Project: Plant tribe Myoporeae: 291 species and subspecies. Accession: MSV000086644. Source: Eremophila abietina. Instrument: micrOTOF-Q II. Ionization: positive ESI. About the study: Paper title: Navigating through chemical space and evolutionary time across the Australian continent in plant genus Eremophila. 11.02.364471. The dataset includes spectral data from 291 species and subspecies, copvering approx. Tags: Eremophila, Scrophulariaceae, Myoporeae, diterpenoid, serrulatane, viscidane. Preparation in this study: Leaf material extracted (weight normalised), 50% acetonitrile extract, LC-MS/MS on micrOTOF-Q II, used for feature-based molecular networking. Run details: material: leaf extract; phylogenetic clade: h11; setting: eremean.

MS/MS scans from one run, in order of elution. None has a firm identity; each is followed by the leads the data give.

{"id": 1, "selectedIonMz": 551.3861, "retentionTimeS": 1055, "mzs": [153.127,135.116,473.361,339.250,95.085,109.100,93.069,303.235,321.242,474.363,285.217,107.088,322.245,154.133,123.117,304.240,97.062,340.261], "intensities": [100,76,44,35,32,28,25,23,22,21,17,14,12,10,10,7,7,7], "ann": ["C10H17O+","","","","C7H11+","","","C20H31O2+","","","C18H30NaO+","","","","C9H15+","","C4H10NaO+",""]}
Result: Ion formula probably C30H56NaO7+. The call may need more than this one scan. (p = 0.53)

{"id": 2, "selectedIonMz": 551.3854, "retentionTimeS": 1056, "mzs": [153.128,135.116,339.252,473.361,321.242,303.232,95.084,93.071,474.365,109.103,107.086,136.117,340.251,304.236,285.218,154.127,111.114,322.250], "intensities": [100,96,57,54,43,39,36,31,30,30,28,15,15,11,11,10,8,7], "ann": ["C10H17O+","C10H15+","","","","","","C7H9+","","C8H13+","C8H11+","","","","","","",""]}
Result: Ion formula probably C30H56NaO7+. The call may need more than this one scan. (p = 0.59)

{"id": 3, "selectedIonMz": 551.3864, "retentionTimeS": 1058, "mzs": [153.126,135.117,473.357,339.252,303.234,109.100,321.246,107.087,93.068,474.367,95.086,340.257,322.246,285.223,136.119,154.134,123.115,304.230], "intensities": [100,65,61,39,35,27,26,24,22,21,17,14,13,13,12,10,9,7], "ann": ["","C10H15+","","","C20H31O2+","","C20H33O3+","C8H11+","","","C7H11+","","","C20H29O+","","","",""]}
Result: Ion formula probably C30H56NaO7+. The call may need more than this one scan. (p = 0.55)

{"id": 4, "selectedIonMz": 609.2599, "retentionTimeS": 1237, "mzs": [609.263,303.230,339.256,321.244,319.223,304.247,592.255,591.249,285.220,285.261,591.341,253.215,133.105,271.210,233.178,286.258,337.197,178.171], "intensities": [100,30,21,20,11,11,11,10,10,8,7,6,5,5,4,4,4,4], "ann": ["C32H42NaO10+ (precursor)","","C20H35O4+","C20H33O3+","","","","","","C21H33+","","","","","","","",""]}
Result: Ion formula probably C32H42NaO10+. This scan alone may not settle the call. (p = 0.70)

{"id": 5, "selectedIonMz": 609.2605, "retentionTimeS": 1238, "mzs": [303.235,339.254,321.241,591.255,592.257,304.230,285.218,123.115,207.134,592.460,319.241,340.266,253.217,268.227,531.184,531.224,187.169,237.224], "intensities": [100,95,64,58,37,24,24,23,22,20,18,17,16,16,16,16,15,14], "ann": ["","C20H35O4+","","C32H40NaO9+ (loss of H2O)","","","","","C11H20NaO2+","","","","C16H29O2+","","","","C11H23O2+",""]}
Result: Ion formula probably C32H42NaO10+. This scan alone may not settle the call. (p = 0.74)

{"id": 6, "selectedIonMz": 609.2598, "retentionTimeS": 1238, "mzs": [609.266,591.248,303.231,339.254,321.242,592.242,319.236,592.322,340.254,123.115,267.205,593.276,322.229,559.263,304.229,121.098,285.229,549.246], "intensities": [100,14,9,9,9,6,3,3,2,2,2,2,2,2,2,2,2,2], "ann": ["C32H42NaO10+ (precursor)","","","","","","","","","","","","","","","","","C30H38NaO8+ (loss of C2H4O2)"]}
Result: Ion formula probably C32H42NaO10+. This scan alone may not settle the call. (p = 0.69)

{"id": 7, "selectedIonMz": 609.2595, "retentionTimeS": 1239, "mzs": [609.265,591.253,339.249,303.232,321.242,592.258,319.230,559.230,531.237,253.213,304.230,322.240,340.247,267.211,193.168,532.247,593.264,125.108], "intensities": [100,11,6,6,5,4,4,2,2,2,2,2,2,2,1,1,1,1], "ann": ["C32H42NaO10+ (precursor)","C32H40NaO9+ (loss of H2O)","","","","","C20H31O3+","","","","","","","","","","",""]}
Result: Ion formula probably C32H42NaO10+. This scan alone may not settle the call. (p = 0.66)

{"id": 8, "selectedIonMz": 609.2604, "retentionTimeS": 1241, "mzs": [609.269,591.260,339.252,303.231,592.264,531.240,321.240,559.229,340.252,593.263,257.225,339.309,591.459,550.255,239.172,559.310,123.112,304.228], "intensities": [100,13,4,4,3,3,2,2,1,1,1,1,1,1,1,1,1,1], "ann": ["C32H42NaO10+ (precursor)","C32H40NaO9+ (loss of H2O)","","","","","","","","","","","","","","","",""]}
Result: Ion formula probably C32H42NaO10+. This scan alone may not settle the call. (p = 0.61)

{"id": 9, "selectedIonMz": 609.2603, "retentionTimeS": 1242, "mzs": [609.267,591.258,592.262,339.250,321.247,303.232,531.248,319.217,593.265,123.115,285.226,559.266,550.254,551.245,322.245,304.223,532.250,607.378], "intensities": [100,12,5,4,3,3,2,2,2,1,1,1,1,1,1,1,1,1], "ann": ["C32H42NaO10+ (precursor)","C32H40NaO9+ (loss of H2O)","","","","","","","","","","","","","","","",""]}
Result: Ion formula probably C32H42NaO10+. This scan alone may not settle the call. (p = 0.59)

{"id": 10, "selectedIonMz": 609.2637, "retentionTimeS": 1243, "mzs": [609.268,591.251,303.237,592.258,339.255,321.242,550.240,531.235,303.288,304.243,559.220,271.242,253.240,340.278,549.270,592.183,319.227,187.160], "intensities": [100,14,4,3,3,3,2,2,1,1,1,1,1,1,1,1,1,1], "ann": ["C32H42NaO10+ (precursor)","C32H40NaO9+ (loss of H2O)","","","C20H35O4+","","","","","","","","","","","","",""]}
Result: Ion formula probably C32H42NaO10+. This scan alone may not settle the call. (p = 0.73)
